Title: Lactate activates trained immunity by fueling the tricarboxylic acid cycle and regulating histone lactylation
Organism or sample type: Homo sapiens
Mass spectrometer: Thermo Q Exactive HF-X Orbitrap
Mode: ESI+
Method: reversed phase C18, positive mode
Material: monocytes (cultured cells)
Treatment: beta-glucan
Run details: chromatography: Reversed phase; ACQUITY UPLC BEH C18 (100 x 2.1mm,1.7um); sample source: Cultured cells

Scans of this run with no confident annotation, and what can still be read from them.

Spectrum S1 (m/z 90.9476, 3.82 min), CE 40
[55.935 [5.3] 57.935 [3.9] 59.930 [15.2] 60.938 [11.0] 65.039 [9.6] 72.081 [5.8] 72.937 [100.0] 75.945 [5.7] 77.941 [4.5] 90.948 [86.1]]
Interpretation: Reads as inorganic or metal-containing ion. A better scan would help confirm this. The spectrum may be mixed.

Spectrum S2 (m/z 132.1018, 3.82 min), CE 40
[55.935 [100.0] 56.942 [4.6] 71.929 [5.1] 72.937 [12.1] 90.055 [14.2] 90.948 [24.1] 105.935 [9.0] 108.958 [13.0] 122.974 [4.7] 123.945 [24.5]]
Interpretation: Composition C6H14NO2+; not identified further. Much of the strong signal is not assigned to this ion. The spectrum may be mixed.

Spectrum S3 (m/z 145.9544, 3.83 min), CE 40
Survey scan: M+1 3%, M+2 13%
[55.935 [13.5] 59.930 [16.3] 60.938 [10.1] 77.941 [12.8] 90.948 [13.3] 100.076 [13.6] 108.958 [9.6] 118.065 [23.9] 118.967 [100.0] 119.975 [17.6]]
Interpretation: Reads as inorganic or metal-containing ion.

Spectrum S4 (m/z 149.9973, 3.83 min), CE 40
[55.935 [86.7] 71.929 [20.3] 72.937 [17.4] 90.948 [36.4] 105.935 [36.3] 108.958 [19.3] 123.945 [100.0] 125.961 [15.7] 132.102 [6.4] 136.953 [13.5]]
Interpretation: Reads as inorganic or metal-containing ion. The spectrum may be mixed.

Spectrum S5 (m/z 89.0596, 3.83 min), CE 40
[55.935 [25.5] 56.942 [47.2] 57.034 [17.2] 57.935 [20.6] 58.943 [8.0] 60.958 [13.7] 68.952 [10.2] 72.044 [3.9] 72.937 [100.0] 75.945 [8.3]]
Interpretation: Reads as inorganic or metal-containing ion. The spectrum may be mixed.

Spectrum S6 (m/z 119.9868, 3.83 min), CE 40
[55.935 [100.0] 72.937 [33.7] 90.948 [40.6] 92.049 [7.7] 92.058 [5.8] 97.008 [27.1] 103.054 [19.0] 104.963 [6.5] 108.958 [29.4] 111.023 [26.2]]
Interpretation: Reads as inorganic or metal-containing ion. The spectrum may be mixed.

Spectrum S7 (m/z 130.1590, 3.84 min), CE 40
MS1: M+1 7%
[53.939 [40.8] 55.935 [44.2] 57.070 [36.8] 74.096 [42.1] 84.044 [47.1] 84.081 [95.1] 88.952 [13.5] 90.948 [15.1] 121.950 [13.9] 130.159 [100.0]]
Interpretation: Ion formula probably C8H20N+. Much of the strong signal is not assigned to this ion.

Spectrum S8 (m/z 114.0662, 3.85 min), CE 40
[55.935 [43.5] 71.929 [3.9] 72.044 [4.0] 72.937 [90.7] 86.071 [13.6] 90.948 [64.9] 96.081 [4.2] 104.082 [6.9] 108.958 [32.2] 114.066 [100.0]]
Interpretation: Ion formula probably C4H8N3O+. This spectrum alone may not be enough to confirm it. Much of the strong signal is not assigned to this ion. The spectrum may be mixed.

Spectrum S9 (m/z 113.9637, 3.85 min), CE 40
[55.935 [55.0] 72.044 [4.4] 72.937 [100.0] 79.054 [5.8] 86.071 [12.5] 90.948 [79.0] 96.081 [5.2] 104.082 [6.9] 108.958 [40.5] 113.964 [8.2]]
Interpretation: Reads as inorganic or metal-containing ion. The spectrum may be mixed.

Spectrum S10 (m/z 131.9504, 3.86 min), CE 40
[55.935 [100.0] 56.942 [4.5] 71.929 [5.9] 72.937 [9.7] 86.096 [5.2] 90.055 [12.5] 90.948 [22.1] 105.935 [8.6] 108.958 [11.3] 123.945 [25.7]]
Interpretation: Reads as inorganic or metal-containing ion. The spectrum may be mixed.

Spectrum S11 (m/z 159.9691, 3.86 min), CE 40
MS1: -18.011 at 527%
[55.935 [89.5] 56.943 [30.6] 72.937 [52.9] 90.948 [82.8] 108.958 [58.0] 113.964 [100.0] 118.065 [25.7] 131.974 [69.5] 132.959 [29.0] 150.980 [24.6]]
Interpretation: Reads as inorganic or metal-containing ion.

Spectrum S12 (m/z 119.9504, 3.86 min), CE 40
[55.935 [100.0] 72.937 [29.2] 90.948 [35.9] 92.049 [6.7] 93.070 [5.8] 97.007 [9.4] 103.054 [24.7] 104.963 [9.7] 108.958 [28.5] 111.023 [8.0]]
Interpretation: Probably not a sample metabolite as such: iron adduct ion, FeCH4O3+. The spectrum may be mixed.

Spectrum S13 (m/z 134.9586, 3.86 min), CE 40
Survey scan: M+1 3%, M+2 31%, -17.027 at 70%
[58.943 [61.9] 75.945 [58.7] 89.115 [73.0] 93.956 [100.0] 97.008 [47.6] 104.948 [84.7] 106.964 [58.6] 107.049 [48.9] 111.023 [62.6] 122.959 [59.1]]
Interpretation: Probably not a sample metabolite as such: nickel adduct ion, NiC2H5O3+.

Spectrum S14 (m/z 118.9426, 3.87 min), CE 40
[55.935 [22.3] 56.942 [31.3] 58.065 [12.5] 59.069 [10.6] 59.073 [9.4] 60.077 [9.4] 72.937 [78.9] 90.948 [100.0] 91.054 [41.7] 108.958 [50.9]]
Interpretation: Reads as inorganic or metal-containing ion. The spectrum may be mixed.

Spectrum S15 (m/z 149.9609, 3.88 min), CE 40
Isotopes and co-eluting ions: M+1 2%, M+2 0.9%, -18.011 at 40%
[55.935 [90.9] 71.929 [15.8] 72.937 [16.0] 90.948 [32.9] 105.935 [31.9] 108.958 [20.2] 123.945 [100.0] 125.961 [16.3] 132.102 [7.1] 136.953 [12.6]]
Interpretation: Reads as inorganic or metal-containing ion.

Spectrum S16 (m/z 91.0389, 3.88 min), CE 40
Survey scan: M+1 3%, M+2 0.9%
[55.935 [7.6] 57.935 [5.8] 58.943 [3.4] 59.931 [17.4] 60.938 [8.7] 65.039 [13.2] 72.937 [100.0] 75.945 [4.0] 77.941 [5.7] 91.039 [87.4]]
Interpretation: C3H7O3+; most likely C3H6O3 as [M+H]+. No structure assigned.

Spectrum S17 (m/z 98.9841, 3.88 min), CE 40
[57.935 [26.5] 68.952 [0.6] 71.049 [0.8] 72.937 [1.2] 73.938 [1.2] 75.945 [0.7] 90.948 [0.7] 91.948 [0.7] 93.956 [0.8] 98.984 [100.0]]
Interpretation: Reads as inorganic or metal-containing ion.

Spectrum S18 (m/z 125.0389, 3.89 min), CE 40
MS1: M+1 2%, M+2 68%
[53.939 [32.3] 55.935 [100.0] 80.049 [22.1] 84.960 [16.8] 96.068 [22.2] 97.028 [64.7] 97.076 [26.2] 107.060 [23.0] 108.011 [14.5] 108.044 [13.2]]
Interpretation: Losses from the precursor: NH3 to 108.011.

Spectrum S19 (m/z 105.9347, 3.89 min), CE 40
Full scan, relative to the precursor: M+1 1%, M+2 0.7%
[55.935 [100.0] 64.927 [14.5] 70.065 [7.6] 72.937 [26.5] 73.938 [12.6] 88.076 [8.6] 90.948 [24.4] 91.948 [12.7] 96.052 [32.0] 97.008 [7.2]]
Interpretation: Reads as inorganic or metal-containing ion.

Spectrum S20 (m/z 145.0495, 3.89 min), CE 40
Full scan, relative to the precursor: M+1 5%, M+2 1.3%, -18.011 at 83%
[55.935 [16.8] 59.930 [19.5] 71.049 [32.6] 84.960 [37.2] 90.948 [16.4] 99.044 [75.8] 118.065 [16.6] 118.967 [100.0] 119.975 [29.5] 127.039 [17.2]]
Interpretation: Composition C6H9O4+; not identified further. Much of the strong signal is not assigned to this ion.

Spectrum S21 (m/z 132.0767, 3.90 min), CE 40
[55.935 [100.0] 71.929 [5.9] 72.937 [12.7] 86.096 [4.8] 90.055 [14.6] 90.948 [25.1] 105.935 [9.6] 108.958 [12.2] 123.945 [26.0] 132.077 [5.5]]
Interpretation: Reads as inorganic or metal-containing ion. The spectrum may be mixed.

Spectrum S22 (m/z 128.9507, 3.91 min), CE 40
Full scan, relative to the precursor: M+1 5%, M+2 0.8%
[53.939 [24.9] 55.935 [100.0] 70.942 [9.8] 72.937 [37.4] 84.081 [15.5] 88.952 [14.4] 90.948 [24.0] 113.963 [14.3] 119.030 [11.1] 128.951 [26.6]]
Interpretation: Reads as inorganic or metal-containing ion.

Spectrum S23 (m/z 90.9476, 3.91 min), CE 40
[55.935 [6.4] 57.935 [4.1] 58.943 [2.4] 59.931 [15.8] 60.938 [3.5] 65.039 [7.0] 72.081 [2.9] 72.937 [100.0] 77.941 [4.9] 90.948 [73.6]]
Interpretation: Losses from the precursor: H2O to 72.937. The spectrum may be mixed.

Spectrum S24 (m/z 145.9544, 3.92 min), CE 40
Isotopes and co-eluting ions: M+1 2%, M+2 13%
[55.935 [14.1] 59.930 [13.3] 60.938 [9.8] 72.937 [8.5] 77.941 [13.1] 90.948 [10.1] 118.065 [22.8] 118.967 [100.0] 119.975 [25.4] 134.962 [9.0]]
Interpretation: Reads as inorganic or metal-containing ion.

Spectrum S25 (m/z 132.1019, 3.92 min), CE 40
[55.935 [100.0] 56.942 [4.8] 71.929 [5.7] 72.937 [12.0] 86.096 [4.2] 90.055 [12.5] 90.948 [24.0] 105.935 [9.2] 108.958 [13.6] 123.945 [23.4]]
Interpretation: Composition C6H14NO2+; not identified further. Much of the strong signal is not assigned to this ion. The spectrum may be mixed.

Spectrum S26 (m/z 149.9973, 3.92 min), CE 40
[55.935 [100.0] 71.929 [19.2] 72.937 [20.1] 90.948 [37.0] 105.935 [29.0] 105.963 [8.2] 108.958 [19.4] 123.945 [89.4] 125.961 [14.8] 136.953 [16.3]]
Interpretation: Reads as inorganic or metal-containing ion. The spectrum may be mixed.

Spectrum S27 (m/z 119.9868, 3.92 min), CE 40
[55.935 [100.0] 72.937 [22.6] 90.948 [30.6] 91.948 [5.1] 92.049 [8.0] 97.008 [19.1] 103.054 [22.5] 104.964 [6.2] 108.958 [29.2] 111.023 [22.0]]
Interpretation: Reads as inorganic or metal-containing ion. The spectrum may be mixed.

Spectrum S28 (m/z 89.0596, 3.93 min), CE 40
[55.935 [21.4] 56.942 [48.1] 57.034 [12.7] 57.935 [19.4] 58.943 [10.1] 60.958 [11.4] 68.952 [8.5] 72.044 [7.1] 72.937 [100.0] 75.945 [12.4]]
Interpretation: Reads as inorganic or metal-containing ion. The spectrum may be mixed.

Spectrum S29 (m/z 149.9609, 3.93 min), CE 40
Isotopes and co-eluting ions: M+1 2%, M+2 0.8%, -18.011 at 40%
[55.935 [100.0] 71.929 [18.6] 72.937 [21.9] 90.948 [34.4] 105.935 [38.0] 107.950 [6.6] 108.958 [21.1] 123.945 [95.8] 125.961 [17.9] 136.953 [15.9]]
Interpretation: Reads as inorganic or metal-containing ion.

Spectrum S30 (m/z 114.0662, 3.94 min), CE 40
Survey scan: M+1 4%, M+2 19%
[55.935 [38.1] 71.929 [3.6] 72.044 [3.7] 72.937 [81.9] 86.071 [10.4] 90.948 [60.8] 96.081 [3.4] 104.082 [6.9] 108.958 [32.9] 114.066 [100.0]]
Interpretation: Ion formula probably C4H8N3O+. This spectrum alone may not be enough to confirm it. Much of the strong signal is not assigned to this ion.
